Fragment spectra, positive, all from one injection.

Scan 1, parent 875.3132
81.034 (27) <C5H5O+>
85.029 (14) <C4H5O2+>
108.045 (15) <C6H6NO+>
109.029 (55) <C6H5O2+>
126.055 (58) <C6H8NO2+>
127.039 (16) <C6H7O3+>
138.055 (95) <C7H8NO2+>
150.055 (65) <C8H8NO2+>
168.065 (100) <C8H10NO3+>
186.076 (13) <C8H12NO4+>
187.060 (31) <C8H11O5+>
204.087 (39) <C8H14NO5+>
210.076 (91) <C10H12NO4+>
246.096 (25)
Call: Tentative composition C34H55N2O24+. Confidence 0.81. It comes off at 160 s.

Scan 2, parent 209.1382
84.960 (11)
89.060 (60) <C4H9O2+>
102.971 (3)
103.076 (100) <C5H11O2+ from *CCOCCOC>
121.101 (3)
133.086 (20) <C6H13O3+>
143.997 (3)
147.102 (5) <C7H15O3+ from *CCOCCOCCOC>
149.096 (3)
152.082 (6)
163.123 (4)
178.061 (3)
191.082 (4)
191.118 (5)
Call: Likely COCCOCCOCCOCCO (C9H20O5, [M+H]+). Confidence 0.80. It comes off at 161 s.
Ranked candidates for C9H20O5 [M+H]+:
  COCCOCCOCCOCCO 0.80
  other 0.20

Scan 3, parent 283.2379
84.081 (71) <C5H10N+>
89.060 (9)
98.097 (13) <C6H12N+>
144.102 (48) <C7H14NO2+>
194.118 (12)
196.133 (13) <C11H18NO2+>
198.149 (20) <C11H20NO2+>
212.164 (90) <C12H22NO2+>
237.126 (8)
265.122 (17)
265.154 (13)
266.101 (14)
266.211 (13)
283.238 (100) <C16H31N2O2+ precursor>
Call: Tentative composition C16H31N2O2+. Confidence 0.65. It comes off at 162 s.

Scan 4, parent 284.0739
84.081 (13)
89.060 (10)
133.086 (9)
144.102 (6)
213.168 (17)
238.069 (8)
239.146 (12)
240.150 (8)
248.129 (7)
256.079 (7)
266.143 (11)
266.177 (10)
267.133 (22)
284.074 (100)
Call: Losses from the precursor: CH2O2 to 238.069. By mass alone: 144.102 C7H14NO2+, 133.086 C6H13O3+, 89.060 C4H9O2+, 84.081 C5H10N+. Commonly read as 133.086 (polyethylene glycol unit), 89.060 (polyethylene glycol unit), 84.081 (lysine or pipecolate immonium), though other structures fit. It comes off at 163 s.

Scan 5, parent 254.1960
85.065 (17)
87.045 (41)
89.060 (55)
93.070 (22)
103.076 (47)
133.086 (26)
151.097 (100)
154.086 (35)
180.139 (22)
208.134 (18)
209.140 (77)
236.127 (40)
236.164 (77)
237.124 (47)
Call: C11H28NO5+; most likely C11H24O5 as [M+NH4]+. No structure assigned. It comes off at 163 s.

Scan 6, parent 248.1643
91.055 (2) <C7H7+>
130.041 (1)
132.081 (2) <C9H10N+>
159.092 (5)
160.076 (18) <C10H10NO+>
177.102 (9)
188.071 (2)
201.102 (2)
206.118 (2) <C12H16NO2+>
219.113 (2)
230.119 (2)
230.132 (2)
230.151 (3)
248.165 (100) <C15H22NO2+ precursor>
Call: Tentative composition C15H22NO2+. Confidence 0.82. It comes off at 164 s.

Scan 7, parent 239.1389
89.060 (20)
123.081 (3) <C8H11O+>
124.112 (6) <C8H14N+>
133.086 (9)
133.101 (3) <C10H13+>
153.066 (9) <C7H9N2O2+>
161.096 (5) <C11H13O+>
176.107 (4) <C11H14NO+>
179.104 (3)
194.117 (4) <C11H16NO2+>
221.130 (13)
222.058 (4)
222.112 (6) <C12H16NO3+>
239.139 (100) <C12H19N2O3+ precursor>
Call: C12H19N2O3+; most likely C12H18N2O3 as [M+H]+. No structure assigned. Confidence 0.85. It comes off at 167 s.
Ranked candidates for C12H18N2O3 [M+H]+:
  Secobarbital, C=CCC1(C(C)CCC)C(O)=NC(=O)N=C1O 0.44
  Flutimide, CC(C)C=C1N=C(CC(C)C)C(=O)N(O)C1=O 0.20
  other 0.36

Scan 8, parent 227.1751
83.086 (5) <C6H11+>
90.977 (6)
100.112 (100) <C6H14N+>
107.086 (2)
109.065 (2)
121.101 (2)
149.096 (2)
163.112 (2)
182.117 (4)
191.106 (2)
209.129 (2)
209.164 (29)
210.112 (2)
227.175 (47) <C12H23N2O2+ precursor>
Call: [M+H]+ of C12H22N2O2; best candidate, uncertain: 1,8-diazacyclotetradecane-2,7-dione, O=C1CCCCC(=O)NCCCCCCN1. Confidence 0.64. It comes off at 168 s.
Ranked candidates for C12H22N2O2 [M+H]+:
  1,8-diazacyclotetradecane-2,7-dione, O=C1CCCCC(=O)NCCCCCCN1 0.64
  other 0.36

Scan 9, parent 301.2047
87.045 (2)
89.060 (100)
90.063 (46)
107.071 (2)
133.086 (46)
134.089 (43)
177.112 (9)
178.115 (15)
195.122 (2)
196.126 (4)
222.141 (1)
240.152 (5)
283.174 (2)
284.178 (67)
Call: The ion is C12H30NO7+. What was isolated is the M+1 isotope of that ion. It comes off at 170 s.

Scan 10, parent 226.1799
84.961 (2)
89.060 (6)
103.076 (13) <C5H11O2+>
126.092 (2)
133.086 (3)
152.071 (2)
166.123 (6) <C10H16NO+>
180.102 (2)
190.158 (2)
208.097 (2)
208.134 (4)
208.169 (71) <C13H22NO+>
209.138 (6)
226.180 (100) <C13H24NO2+ precursor>
Call: C13H24NO2+; most likely C13H23NO2 as [M+H]+. No structure assigned. Confidence 0.84. It comes off at 170 s.

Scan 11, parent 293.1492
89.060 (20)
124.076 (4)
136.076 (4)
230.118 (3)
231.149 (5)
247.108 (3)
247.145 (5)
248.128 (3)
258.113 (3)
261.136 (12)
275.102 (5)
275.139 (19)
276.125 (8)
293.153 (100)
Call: Losses from the precursor: H2O to 275.139, CH3NO to 248.128, CH2O2 to 247.145, C2H6O to 247.108. By mass alone: 136.076 C8H10NO+, 124.076 C7H10NO+, 89.060 C4H9O2+. Commonly read as 136.076 (tyrosine immonium), 89.060 (polyethylene glycol unit), though other structures fit. It comes off at 174 s.

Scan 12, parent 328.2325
87.045 (3)
89.060 (85) <C4H9O2+>
103.039 (7) <C4H7O3+>
107.070 (2)
133.086 (64) <C6H13O3+>
151.097 (1)
177.112 (21) <C8H17O4+>
186.148 (3)
195.123 (5) <C8H19O5+>
239.149 (5) <C10H23O6+>
283.175 (100) <C12H27O7+>
292.227 (1)
293.139 (2)
311.113 (2)
Call: [M+NH4]+ of C14H30O7; best candidate, uncertain: CCOCCOCCOCCOCCOCCOCCO. Likely class: Organooxygen compounds. Confidence 0.63. It comes off at 176 s.
Ranked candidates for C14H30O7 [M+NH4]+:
  CCOCCOCCOCCOCCOCCOCCO 0.63
  other 0.37

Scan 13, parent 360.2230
86.097 (6) <C5H12N+>
87.045 (100) <C4H7O2+>
89.060 (10) <C4H9O2+>
95.050 (3)
113.060 (8) <C6H9O2+>
117.091 (3)
131.070 (25) <C6H11O3+>
133.086 (3)
175.097 (5) <C8H15O4+>
199.180 (3)
219.122 (10)
307.117 (3)
307.179 (3)
360.219 (14)
Call: Tentative composition C14H34NO9+. Another ion of the same compound would help confirm this. Confidence 0.64. It comes off at 176 s.

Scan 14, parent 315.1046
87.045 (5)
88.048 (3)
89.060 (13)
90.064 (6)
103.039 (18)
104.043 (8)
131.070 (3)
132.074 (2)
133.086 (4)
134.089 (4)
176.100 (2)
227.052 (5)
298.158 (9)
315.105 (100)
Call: By mass alone: 133.086 C6H13O3+, 131.070 C6H11O3+, 103.039 C4H7O3+, 89.060 C4H9O2+, 87.045 C4H7O2+. Commonly read as 133.086 (polyethylene glycol unit), 89.060 (polyethylene glycol unit), though other structures fit. It comes off at 177 s.

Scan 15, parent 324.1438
111.044 (18) <C6H7O2+>
120.081 (3)
166.086 (3)
191.070 (5)
213.009 (3)
219.065 (25) <C12H11O4+>
221.044 (11) <C11H9O5+>
233.081 (2)
261.076 (11) <C14H13O5+>
279.086 (100) <C14H15O6+>
279.136 (3)
306.139 (5)
307.127 (7)
324.148 (7) <C16H22NO6+ precursor>
Call: Tentative composition C16H22NO6+. Confidence 0.83. It comes off at 178 s.

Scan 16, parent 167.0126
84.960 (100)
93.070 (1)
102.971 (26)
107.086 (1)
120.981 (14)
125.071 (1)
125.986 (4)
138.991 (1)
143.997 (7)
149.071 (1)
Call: Likely inorganic or metal-containing ion. Confidence 0.80. It comes off at 179 s.

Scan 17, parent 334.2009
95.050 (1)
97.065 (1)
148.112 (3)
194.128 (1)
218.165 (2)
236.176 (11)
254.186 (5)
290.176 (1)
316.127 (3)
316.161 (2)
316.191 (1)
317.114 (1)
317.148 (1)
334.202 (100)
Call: Losses from the precursor: H2O to 316.191. By mass alone: 97.065 C6H9O+, 95.050 C6H7O+. It comes off at 180 s.

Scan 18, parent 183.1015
93.070 (23) <C7H9+>
95.086 (26) <C7H11+>
97.065 (27) <C6H9O+>
99.044 (69) <C5H7O2+>
113.964 (100)
123.081 (49) <C8H11O+>
124.076 (30)
125.060 (49) <C7H9O2+>
131.974 (29)
137.096 (42) <C9H13O+>
141.959 (19)
155.107 (19) <C9H15O2+>
165.091 (48) <C10H13O2+>
183.100 (32) <C10H15O3+ precursor>
Call: C10H15O3+; most likely C10H14O3 as [M+H]+. No structure assigned. Confidence 0.83. It comes off at 186 s.

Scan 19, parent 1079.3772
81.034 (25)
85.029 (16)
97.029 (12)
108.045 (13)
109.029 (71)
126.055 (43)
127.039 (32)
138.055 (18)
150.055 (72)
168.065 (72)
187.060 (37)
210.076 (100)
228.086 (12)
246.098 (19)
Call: By mass alone: 138.055 C7H8NO2+, 127.039 C6H7O3+, 126.055 C6H8NO2+, 109.029 C6H5O2+, 108.045 C6H6NO+, 97.029 C5H5O2+, 85.029 C4H5O2+, 81.034 C5H5O+. It comes off at 187 s.

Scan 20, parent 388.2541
86.097 (4)
87.045 (48) <C4H7O2+>
89.060 (100) <C4H9O2+>
104.107 (15)
131.070 (13) <C6H11O3+>
132.102 (4)
133.086 (69) <C6H13O3+>
175.097 (6) <C8H15O4+>
177.112 (15) <C8H17O4+>
335.149 (5)
353.123 (6)
353.160 (4)
371.190 (6)
371.229 (19) <C16H35O9+>
Call: [M+NH4]+ of C16H34O9; best candidate, uncertain: Octaethylene glycol, OCCOCCOCCOCCOCCOCCOCCOCCO. Likely class: Organooxygen compounds. Confidence 0.69. It comes off at 188 s.
Ranked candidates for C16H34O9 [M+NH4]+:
  Octaethylene glycol, OCCOCCOCCOCCOCCOCCOCCOCCO 0.69
  other 0.31

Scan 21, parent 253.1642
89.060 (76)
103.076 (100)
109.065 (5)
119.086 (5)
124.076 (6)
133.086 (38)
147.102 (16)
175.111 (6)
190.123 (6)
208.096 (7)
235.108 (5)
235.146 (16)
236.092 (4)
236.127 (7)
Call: Ranked ion formulas (unconfirmed): C11H25O6+, score 0.67. If right, neutral C11H24O6, [M+H]+. Under C11H25O6+: assigned ions: 147.102 C7H15O3+, 133.086 C6H13O3+, 119.086 C9H11+, 109.065 C7H9O+, 103.076 C5H11O2+, 89.060 C4H9O2+. It comes off at 192 s.

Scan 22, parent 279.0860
111.044 (46) <C6H7O2+>
147.092 (81)
149.060 (7) <C9H9O2+>
163.075 (8) <C10H11O2+>
191.070 (21) <C11H11O3+>
193.049 (6) <C10H9O4+>
203.119 (5)
219.065 (67) <C12H11O4+>
221.044 (29) <C11H9O5+>
233.080 (6) <C13H13O4+>
247.108 (10)
261.076 (23) <C14H13O5+>
261.122 (9)
279.087 (100) <C14H15O6+ precursor>
Call: Tentative composition C14H15O6+. Confidence 0.75. It comes off at 192 s.

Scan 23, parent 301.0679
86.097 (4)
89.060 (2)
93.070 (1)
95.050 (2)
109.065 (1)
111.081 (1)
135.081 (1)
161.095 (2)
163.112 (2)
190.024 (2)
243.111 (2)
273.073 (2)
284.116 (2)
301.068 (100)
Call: Losses from the precursor: CO to 273.073. By mass alone: 135.081 C9H11O+, 111.081 C7H11O+, 109.065 C7H9O+, 95.050 C6H7O+, 93.070 C7H9+, 89.060 C4H9O2+, 86.097 C5H12N+. Commonly read as 89.060 (polyethylene glycol unit), 86.097 (leucine or isoleucine immonium), though other structures fit. It comes off at 193 s.

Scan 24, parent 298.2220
87.044 (28) <C4H7O2+>
89.060 (56) <C4H9O2+>
103.076 (26) <C5H11O2+>
133.086 (43) <C6H13O3+>
147.102 (14) <C7H15O3+>
195.123 (100) <C8H19O5+>
217.123 (9)
253.165 (52) <C11H25O6+>
262.108 (9)
280.119 (14)
280.155 (19)
280.191 (10)
281.111 (11)
281.147 (28)
Call: C13H32NO6+; most likely C13H28O6 as [M+NH4]+. No structure assigned. Confidence 0.76. It comes off at 194 s.

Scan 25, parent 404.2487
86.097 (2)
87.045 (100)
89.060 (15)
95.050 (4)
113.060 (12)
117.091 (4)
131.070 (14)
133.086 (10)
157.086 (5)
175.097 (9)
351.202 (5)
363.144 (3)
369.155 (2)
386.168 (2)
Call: By mass alone: 133.086 C6H13O3+, 131.070 C6H11O3+, 113.060 C6H9O2+, 89.060 C4H9O2+, 87.045 C4H7O2+. It comes off at 196 s.

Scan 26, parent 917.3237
81.034 (29) <C5H5O+>
85.029 (12) <C4H5O2+>
97.029 (13) <C5H5O2+>
108.045 (16) <C6H6NO+>
109.029 (69) <C6H5O2+>
126.055 (41) <C6H8NO2+>
127.039 (28) <C6H7O3+>
138.055 (29) <C7H8NO2+>
150.055 (71) <C8H8NO2+>
168.065 (75) <C8H10NO3+>
187.060 (35) <C8H11O5+>
210.076 (100) <C10H12NO4+>
228.087 (10) <C10H14NO5+>
246.097 (18) <C10H16NO6+>
Call: C36H57N2O25+; most likely C36H56N2O25 as [M+H]+. No structure assigned. Confidence 0.71. It comes off at 197 s.

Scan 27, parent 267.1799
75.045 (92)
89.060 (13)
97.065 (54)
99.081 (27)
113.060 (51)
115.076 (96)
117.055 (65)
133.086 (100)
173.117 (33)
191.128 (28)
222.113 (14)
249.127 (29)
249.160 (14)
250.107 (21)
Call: Ranked ion formulas (unconfirmed): C12H27O6+, score 0.85. If right, neutral C12H26O6, [M+H]+. Under C12H27O6+: fragments: 191.128 C9H19O4+, 173.117 C9H17O3+, 133.086 C6H13O3+, 117.055 C5H9O3+, 115.076 C6H11O2+, 113.060 C6H9O2+, 99.081 C6H11O+, 97.065 C6H9O+, 89.060 C4H9O2+, 75.045 C3H7O2+. It comes off at 199 s.

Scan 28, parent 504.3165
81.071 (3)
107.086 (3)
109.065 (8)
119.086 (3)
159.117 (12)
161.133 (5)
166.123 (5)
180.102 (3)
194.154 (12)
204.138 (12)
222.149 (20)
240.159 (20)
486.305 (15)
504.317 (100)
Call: By mass alone: 166.123 C10H16NO+, 161.133 C12H17+, 159.117 C12H15+, 119.086 C9H11+, 109.065 C7H9O+, 107.086 C8H11+, 81.071 C6H9+. It comes off at 202 s.

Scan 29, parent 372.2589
87.045 (12) <C4H7O2+>
89.060 (31) <C4H9O2+>
103.039 (100) <C4H7O3+>
103.076 (10) <C5H11O2+>
131.070 (5) <C6H11O3+>
133.086 (29) <C6H13O3+>
147.065 (17) <C6H11O4+>
177.112 (7) <C8H17O4+>
191.091 (7) <C8H15O5+>
207.123 (4)
235.117 (6)
279.144 (16)
309.156 (8)
327.201 (18) <C14H31O8+>
Call: C16H38NO8+; most likely C16H34O8 as [M+NH4]+. No structure assigned. Confidence 0.81. It comes off at 205 s.
Ranked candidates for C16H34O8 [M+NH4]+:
  CCOCCOCCOCCOCCOCCOCCOCCO 0.13
  other 0.87

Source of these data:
Source given for the study: environmental samples
Mass spectrometer: Q Exactive
Preparation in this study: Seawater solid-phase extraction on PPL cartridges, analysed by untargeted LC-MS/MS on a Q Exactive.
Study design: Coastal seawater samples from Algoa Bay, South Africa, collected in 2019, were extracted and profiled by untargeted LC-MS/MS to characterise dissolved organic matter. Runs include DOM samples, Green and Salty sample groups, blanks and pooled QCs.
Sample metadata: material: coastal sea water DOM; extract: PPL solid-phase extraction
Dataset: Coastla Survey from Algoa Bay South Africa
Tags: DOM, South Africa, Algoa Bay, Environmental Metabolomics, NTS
